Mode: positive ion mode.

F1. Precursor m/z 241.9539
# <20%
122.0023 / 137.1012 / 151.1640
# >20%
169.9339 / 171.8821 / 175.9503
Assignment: Likely inorganic or metal-containing ion. Estimated probability 0.65. RT = 3.4 min

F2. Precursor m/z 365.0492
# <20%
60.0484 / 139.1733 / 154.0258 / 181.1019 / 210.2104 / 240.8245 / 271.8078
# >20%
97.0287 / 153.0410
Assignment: [M+H]+ of C10H13N4O9P; best candidate, uncertain: Xanthosine 5'-monophosphate, O=c1[nH]c(=O)c2ncn(C3OC(COP(=O)(O)O)C(O)C3O)c2[nH]1. Likely class: Purine nucleotides. Estimated probability 0.63. RT = 2.5 min.
Candidates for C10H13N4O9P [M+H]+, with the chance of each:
- Xanthosine 5'-monophosphate, O=c1[nH]c(=O)c2ncn(C3OC(COP(=O)(O)O)C(O)C3O)c2[nH]1, p=0.63
- O=c1[nH]c(=O)c2ncn(C3OC(CO)C(OP(=O)(O)O)C3O)c2[nH]1, p=0.05
- O=c1[nH]c(=O)c2ncn(C3OC(CO)C(O)C3OP(=O)(O)O)c2[nH]1, p=0.05
- Nc1nc2c(ncn2C2OC(COP(=O)(O)O)C(O)C2O)c(=O)o1, p=0.04
- O=c1[nH]c(=O)c2cnn(C3OC(COP(=O)(O)O)C(O)C3O)c2[nH]1, p=0.04
- something else, p=0.19

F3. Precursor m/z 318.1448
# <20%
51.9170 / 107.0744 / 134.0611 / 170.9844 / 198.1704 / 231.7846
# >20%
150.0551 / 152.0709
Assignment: Ion formula probably C16H20N3O4+. Estimated probability 0.88. RT = 4.0 min.
Candidates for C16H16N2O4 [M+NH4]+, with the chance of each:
- COc1cccc(C=NN=Cc2cccc(OC)c2O)c1O, p=0.11
- something else, p=0.89

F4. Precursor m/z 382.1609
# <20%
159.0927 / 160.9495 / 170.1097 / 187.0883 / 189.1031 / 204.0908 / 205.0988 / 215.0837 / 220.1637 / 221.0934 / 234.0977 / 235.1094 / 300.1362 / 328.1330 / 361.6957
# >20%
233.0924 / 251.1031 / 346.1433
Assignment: Ion formula probably C17H24N3O7+. Estimated probability 0.67. RT = 5.5 min

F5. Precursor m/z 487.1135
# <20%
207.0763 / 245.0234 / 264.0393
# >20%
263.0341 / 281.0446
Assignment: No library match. Formula candidates: C26H19N2O8+ (93% of fragment height). RT = 6.2 min

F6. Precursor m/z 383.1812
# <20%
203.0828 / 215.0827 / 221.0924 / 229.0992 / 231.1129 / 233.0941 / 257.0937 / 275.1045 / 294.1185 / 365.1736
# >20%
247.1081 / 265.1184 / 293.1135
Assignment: Ion formula probably C18H27N2O7+. Estimated probability 0.61. RT = 8.5 min

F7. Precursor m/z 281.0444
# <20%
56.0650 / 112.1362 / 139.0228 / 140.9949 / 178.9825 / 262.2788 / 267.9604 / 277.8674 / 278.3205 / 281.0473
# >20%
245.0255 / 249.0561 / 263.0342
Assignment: Ion formula probably C16H9O5+. RT = 6.2 min

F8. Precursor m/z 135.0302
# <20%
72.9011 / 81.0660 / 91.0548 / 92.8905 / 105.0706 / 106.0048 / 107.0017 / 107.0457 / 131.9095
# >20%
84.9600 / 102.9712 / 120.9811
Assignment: The ion is C5H3N4O+. May be an in-source fragment. Much of the strong signal is not assigned to this ion. RT = 4.2 min

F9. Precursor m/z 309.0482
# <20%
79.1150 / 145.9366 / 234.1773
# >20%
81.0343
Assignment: [M+H]+ of C9H13N2O8P; a weak lead is Deoxyuridine-monophosphate, O=c1nc(O)ccn1C1CC(O)C(COP(=O)(O)O)O1 or something close to it. Estimated probability 0.64. RT = 1.7 min.
Candidates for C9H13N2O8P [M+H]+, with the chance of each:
- Deoxyuridine-monophosphate, O=c1nc(O)ccn1C1CC(O)C(COP(=O)(O)O)O1, p=0.32
- 2'-deoxyuridine 3'-monophosphate, O=c1ccn(C2CC(OP(=O)(O)O)C(CO)O2)c(=O)[nH]1, p=0.09
- something else, p=0.59

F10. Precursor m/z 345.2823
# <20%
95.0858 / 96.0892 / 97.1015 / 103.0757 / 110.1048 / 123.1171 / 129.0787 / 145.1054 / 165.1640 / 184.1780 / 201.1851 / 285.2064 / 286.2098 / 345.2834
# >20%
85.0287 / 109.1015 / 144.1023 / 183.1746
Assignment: Ion formula probably C19H38NO4+. The selected precursor is its M+1 isotope peak. Estimated probability 0.82. RT = 9.5 min

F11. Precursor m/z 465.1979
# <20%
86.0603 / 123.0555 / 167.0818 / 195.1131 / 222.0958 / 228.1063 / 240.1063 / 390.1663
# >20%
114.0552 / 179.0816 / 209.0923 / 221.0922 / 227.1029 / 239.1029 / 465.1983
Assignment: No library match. Formula candidates: C21H29N4O8+ (100% of fragment height). Low-mass fragments fit 114.0552 C5H8NO2+. RT = 4.7 min

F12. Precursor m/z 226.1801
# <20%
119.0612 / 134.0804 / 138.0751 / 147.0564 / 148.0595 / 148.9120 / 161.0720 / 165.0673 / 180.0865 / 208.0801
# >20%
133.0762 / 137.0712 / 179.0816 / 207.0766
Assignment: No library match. No formula scored well. RT = 6.2 min

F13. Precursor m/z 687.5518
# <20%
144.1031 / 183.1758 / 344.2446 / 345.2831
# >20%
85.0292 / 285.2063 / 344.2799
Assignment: Likely the lipid CAR 12:0 (C19H37NO4, [2M+H]+). Another ion of the same compound would help confirm this. Estimated probability 0.71. RT = 9.5 min

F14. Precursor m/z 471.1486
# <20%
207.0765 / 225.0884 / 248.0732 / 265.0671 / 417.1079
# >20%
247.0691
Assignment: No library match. Formula candidates: C20H24N4NaO8+ (81% of fragment height). RT = 6.2 min

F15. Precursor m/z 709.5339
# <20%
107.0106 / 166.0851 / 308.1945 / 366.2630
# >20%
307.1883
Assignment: Likely the lipid CAR 12:0 (C19H37NO4, [2M+Na]+). Another ion of the same compound would help confirm this. Estimated probability 0.76. RT = 9.4 min

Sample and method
Acquired on: Thermo Fusion
Sample: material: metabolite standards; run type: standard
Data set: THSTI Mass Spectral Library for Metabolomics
